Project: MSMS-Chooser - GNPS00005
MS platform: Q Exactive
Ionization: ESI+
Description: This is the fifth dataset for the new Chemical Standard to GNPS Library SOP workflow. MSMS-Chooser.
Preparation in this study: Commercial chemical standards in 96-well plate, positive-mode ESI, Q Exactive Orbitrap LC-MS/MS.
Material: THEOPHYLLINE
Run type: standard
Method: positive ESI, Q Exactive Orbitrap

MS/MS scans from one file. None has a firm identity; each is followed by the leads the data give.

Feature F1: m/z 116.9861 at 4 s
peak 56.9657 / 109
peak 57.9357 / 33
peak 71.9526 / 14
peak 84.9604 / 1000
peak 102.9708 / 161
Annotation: Reads as inorganic or metal-containing ion. Confidence 0.80.

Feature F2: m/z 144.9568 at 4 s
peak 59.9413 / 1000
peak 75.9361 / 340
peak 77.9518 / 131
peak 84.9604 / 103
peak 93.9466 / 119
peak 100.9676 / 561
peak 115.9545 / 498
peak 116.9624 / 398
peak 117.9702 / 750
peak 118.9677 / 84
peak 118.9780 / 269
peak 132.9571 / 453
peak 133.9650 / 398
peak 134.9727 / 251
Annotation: Reads as inorganic or metal-containing ion. Confidence 0.80.

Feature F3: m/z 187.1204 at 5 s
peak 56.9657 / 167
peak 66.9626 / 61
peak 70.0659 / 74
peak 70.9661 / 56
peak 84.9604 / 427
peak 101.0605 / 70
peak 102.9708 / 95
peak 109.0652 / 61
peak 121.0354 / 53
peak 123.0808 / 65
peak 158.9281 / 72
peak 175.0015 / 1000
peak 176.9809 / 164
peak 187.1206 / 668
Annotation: Low-mass fragments fit 70.0659 C4H8N+.

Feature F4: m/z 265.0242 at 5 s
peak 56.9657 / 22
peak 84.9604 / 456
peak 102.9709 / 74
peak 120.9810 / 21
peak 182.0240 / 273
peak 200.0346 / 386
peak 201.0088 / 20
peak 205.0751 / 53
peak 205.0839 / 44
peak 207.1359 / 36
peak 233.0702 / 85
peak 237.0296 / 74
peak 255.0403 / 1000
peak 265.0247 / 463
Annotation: Probably not a sample metabolite as such: calcium adduct ion, CaC8H9N4O4+. Confidence 0.63.

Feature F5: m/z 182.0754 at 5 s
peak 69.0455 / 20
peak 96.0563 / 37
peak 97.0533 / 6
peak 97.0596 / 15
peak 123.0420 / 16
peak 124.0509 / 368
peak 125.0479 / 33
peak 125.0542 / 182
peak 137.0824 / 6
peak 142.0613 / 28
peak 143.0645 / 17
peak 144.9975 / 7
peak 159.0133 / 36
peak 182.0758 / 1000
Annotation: Low-mass fragments fit 96.0563 C4H6N3+.

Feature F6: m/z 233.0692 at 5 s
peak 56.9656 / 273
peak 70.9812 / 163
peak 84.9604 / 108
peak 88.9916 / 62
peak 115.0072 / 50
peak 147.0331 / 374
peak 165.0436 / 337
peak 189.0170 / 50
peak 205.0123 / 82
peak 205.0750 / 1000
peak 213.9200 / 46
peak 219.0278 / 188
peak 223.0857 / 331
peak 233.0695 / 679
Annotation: Probably not a sample metabolite as such: calcium adduct ion, CaC8H17O5+. Confidence 0.61.

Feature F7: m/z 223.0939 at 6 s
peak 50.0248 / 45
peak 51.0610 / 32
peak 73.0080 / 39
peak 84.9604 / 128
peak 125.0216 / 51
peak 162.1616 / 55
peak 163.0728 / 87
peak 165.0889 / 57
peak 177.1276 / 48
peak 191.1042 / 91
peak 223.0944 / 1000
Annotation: Tentative composition C10H16NaO4+.

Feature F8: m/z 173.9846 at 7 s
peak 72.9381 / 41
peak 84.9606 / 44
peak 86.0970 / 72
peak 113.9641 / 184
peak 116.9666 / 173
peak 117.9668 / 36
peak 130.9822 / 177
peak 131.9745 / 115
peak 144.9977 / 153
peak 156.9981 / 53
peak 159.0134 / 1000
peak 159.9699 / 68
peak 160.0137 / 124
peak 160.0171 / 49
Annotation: Reads as inorganic or metal-containing ion. Confidence 0.80.

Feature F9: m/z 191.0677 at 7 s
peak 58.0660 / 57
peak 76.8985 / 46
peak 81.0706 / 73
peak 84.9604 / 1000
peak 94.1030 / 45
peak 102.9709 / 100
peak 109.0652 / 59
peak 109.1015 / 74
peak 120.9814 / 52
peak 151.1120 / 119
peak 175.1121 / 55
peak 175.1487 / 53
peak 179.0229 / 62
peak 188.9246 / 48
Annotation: Low-mass fragments fit 109.0652 C7H9O+, 81.0706 C6H9+.

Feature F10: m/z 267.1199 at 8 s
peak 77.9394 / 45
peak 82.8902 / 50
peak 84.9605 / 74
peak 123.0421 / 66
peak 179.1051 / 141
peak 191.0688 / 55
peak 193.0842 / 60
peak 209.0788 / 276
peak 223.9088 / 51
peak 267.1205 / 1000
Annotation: C12H20NaO5+; most likely C12H20O5 as [M+Na]+. No structure assigned. Confidence 0.72.
Assigned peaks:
- m/z 123.0421 C5H8NaO2+ loss of C7H12O3
- m/z 179.1051 C9H16NaO2+ loss of C3H4O3
- m/z 191.0688 C9H12NaO3+ loss of C3H8O2
- m/z 193.0842 C9H14NaO3+ loss of C3H6O2
- m/z 209.0788 C9H14NaO4+ loss of C3H6O
- m/z 267.1205 precursor

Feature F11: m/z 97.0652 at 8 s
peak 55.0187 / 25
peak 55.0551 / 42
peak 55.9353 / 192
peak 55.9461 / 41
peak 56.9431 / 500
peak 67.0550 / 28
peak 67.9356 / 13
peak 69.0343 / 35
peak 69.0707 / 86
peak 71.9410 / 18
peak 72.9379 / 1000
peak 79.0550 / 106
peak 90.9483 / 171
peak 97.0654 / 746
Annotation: Mass differences fit H2O to 79.0550. Low-mass fragments fit 79.0550 C6H7+.

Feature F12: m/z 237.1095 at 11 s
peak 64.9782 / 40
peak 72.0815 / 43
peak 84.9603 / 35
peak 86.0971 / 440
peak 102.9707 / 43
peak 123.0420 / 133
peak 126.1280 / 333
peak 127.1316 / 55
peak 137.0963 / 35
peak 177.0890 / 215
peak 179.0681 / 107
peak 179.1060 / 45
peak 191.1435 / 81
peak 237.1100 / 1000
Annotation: Mass differences fit C2H4O2 to 177.0890. Low-mass fragments fit 137.0963 C9H13O+, 72.0815 C4H10N+.

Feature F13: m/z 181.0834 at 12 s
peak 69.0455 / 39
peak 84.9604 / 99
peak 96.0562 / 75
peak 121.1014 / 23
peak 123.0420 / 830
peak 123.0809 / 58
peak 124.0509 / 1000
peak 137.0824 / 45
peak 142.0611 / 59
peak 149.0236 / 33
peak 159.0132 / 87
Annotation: Tentative composition C8H14NaO3+. This scan alone may not settle the call. Confidence 0.86.
Assigned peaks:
- m/z 123.0420 C5H8NaO2+ loss of C3H6O
- m/z 123.0809 C8H11O+ loss of H3NaO2
Structure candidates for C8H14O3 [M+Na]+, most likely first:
- 1-hydroxypropyl 2-methylbut-2-enoate, CC=C(C)C(=O)OC(O)CC, p=0.22
- 4-hydroxy-4-methylheptane-2,6-dione, CC(=O)CC(C)(O)CC(C)=O, p=0.07
- 1-hydroxypropyl 3-methylbut-2-enoate, CCC(O)OC(=O)C=C(C)C, p=0.05
- 6-hydroxy-6-methylheptane-2,4-dione, CC(=O)CC(=O)CC(C)(C)O, p=0.05
- none of these, p=0.61

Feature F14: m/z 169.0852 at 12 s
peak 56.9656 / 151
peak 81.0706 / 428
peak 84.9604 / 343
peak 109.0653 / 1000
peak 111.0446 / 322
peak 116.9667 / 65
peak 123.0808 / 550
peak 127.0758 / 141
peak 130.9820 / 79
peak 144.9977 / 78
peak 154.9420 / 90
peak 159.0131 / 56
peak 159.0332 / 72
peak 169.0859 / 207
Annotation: C9H13O3+; most likely C9H12O3 as [M+H]+. No structure assigned. Confidence 0.89.
Assigned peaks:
- m/z 81.0706 C6H9+ loss of C3H4O3
- m/z 109.0653 C7H9O+ loss of C2H4O2
- m/z 111.0446 C6H7O2+ loss of C3H6O
- m/z 123.0808 C8H11O+ loss of CH2O2
- m/z 127.0758 C7H11O2+ loss of C2H2O
- m/z 169.0859 precursor
Structure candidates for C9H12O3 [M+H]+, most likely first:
- 3-methyl-2-(3-oxobutyl)-2H-furan-5-one, CC(=O)CCC1OC(=O)C=C1C, p=0.18
- 3,5-dimethyl-5-(2-oxopropyl)furan-2-one, CC(=O)CC1(C)C=C(C)C(=O)O1, p=0.14
- CC(=O)CCC1=C(C)COC1=O (in silico), p=0.07
- CC(=O)CC1OC(=O)C(C)=C1C (in silico), p=0.03
- none of these, p=0.58

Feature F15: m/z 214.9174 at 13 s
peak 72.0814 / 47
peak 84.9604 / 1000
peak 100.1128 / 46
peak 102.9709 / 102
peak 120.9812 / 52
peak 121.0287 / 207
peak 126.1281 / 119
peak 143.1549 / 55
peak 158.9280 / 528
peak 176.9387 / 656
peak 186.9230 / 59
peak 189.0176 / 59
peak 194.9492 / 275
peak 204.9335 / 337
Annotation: Reads as inorganic or metal-containing ion. Confidence 0.80.

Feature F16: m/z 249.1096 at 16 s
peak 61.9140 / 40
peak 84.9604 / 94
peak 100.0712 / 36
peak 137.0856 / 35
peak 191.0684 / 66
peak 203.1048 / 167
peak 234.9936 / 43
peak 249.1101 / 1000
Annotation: Ion formula C12H18NaO4+; adduct and structure open. This ion alone may not settle the call.
